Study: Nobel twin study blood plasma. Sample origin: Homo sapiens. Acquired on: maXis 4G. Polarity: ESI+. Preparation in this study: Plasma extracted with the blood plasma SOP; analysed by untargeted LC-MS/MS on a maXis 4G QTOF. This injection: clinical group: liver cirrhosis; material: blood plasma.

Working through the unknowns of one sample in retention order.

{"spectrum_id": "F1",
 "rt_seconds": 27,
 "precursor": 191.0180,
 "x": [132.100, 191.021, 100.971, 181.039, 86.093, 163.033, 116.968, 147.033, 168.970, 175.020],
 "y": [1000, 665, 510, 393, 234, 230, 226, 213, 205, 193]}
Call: Formula: undetermined. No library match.

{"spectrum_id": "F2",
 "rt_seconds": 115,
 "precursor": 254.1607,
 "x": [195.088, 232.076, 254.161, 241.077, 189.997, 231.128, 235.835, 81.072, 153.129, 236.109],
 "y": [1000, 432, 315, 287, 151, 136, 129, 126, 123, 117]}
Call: Precursor loses C3H9N to 195.088. Formula: undetermined. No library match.

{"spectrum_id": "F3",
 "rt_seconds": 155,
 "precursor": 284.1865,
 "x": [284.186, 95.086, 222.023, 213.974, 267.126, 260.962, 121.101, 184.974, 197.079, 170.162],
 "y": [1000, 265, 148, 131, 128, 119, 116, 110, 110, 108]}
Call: Ion formula probably C15H26NO4+. This scan alone may not settle the call.
